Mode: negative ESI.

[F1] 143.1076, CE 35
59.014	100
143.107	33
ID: Likely formula C8H16O2 ([M-H]-, ion C8H15O2-). Observed at 7 s.
Ranked candidates for C8H16O2 [M-H]-: Hexyl acetate, CCCCCCOC(C)=O, p=0.25 | something else, p=0.75
Peak assignments: m/z 59.014 C2H3O2- loss of C6H12 | m/z 143.107 C8H15O2- precursor

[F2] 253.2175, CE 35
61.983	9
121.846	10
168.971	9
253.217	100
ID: Ion formula probably C16H29O2-. Observed at 9 s.

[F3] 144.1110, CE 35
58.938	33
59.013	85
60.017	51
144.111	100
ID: Likely formula C8H16O2 ([M-H]-, ion C8H15O2-). The selected precursor is its M+1 isotope peak. Observed at 10 s.

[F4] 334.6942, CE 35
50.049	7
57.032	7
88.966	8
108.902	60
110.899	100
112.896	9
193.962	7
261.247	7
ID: Likely inorganic or metal-containing ion. Observed at 4 s.

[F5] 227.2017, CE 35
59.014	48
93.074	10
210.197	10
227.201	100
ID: Likely formula C14H28O2 ([M-H]-, ion C14H27O2-). Observed at 8 s.
Ranked candidates for C14H28O2 [M-H]-: Dodecyl acetate, CCCCCCCCCCCCOC(C)=O, p=0.25 | dodecan-6-yl acetate, CCCCCCC(CCCCC)OC(C)=O, p=0.04 | 10-methylundecyl acetate, CC(=O)OCCCCCCCCCC(C)C, p=0.04 | something else, p=0.67
Peak assignments: m/z 59.014 C2H3O2- loss of C12H24 | m/z 227.201 C14H27O2- precursor

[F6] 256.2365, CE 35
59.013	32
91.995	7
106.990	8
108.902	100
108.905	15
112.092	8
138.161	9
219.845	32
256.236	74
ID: Ion formula C16H31O2-; adduct and structure open. The selected precursor is its M+1 isotope peak. The spectrum may be mixed. Observed at 11 s.

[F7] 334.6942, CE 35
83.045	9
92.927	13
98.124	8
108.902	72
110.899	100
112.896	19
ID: Likely inorganic or metal-containing ion. Observed at 10 s.

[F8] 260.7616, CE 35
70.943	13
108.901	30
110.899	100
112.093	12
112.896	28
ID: Likely inorganic or metal-containing ion. A better scan would help confirm this. Observed at 6 s.

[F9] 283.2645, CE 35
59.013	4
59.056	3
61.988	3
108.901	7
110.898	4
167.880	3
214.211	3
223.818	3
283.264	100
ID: Ion formula probably C18H35O2-. Observed at 8 s.

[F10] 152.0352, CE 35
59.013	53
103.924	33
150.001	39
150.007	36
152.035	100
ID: Likely formula C7H7NO3 ([M-H]-, ion C7H6NO3-). Observed at 7 s.

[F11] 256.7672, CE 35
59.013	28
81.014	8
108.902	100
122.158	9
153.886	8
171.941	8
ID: Likely inorganic or metal-containing ion. A better scan would help confirm this. The spectrum may be mixed. Observed at 5 s.

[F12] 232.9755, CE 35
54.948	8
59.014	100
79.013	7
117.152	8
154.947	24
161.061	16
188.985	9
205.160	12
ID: Tentative formulas, best first: C7H5O7S- (39% of fragment height). If right, neutral C7H6O7S, [M-H]-. The spectrum may be mixed. Observed at 11 s.

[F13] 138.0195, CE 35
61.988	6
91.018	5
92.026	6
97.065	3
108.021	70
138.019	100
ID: Likely formula C6H5NO3 ([M-H]-, ion C6H4NO3-). Observed at 7 s.

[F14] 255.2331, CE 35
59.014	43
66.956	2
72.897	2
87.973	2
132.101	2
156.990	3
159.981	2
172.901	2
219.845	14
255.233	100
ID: Likely formula C16H32O2 ([M-H]-, ion C16H31O2-). A better scan would help confirm this. Observed at 7 s.
Peak assignments: m/z 59.014 C2H3O2- loss of C14H28 | m/z 255.233 C16H31O2- precursor

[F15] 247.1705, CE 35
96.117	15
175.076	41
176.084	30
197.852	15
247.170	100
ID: Likely formula C16H24O2 ([M-H]-, ion C16H23O2-). Observed at 6 s.
Ranked candidates for C16H24O2 [M-H]-: 2,5-bis(2-methylbutan-2-yl)cyclohexa-2,5-diene-1,4-dione, CCC(C)(C)C1=CC(=O)C(C(C)(C)CC)=CC1=O, p=0.18 | Cc1cc(C(C)(C)CC(C)(C)C)cc(C=O)c1O, p=0.05 | 2,5-dipentylcyclohexa-2,5-diene-1,4-dione, CCCCCC1=CC(=O)C(CCCCC)=CC1=O, p=0.04 | something else, p=0.73
Peak assignments: m/z 175.076 C11H11O2- loss of C5H12 | m/z 176.084 C11H12O2-• | m/z 247.170 C16H23O2- precursor

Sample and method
Organism or sample type: Vibrio cholerae
Acquired on: Thermo Fusion Orbitrap
Method: hilic neg
Material: bacterial cells
Strain: N16961 background
Dataset: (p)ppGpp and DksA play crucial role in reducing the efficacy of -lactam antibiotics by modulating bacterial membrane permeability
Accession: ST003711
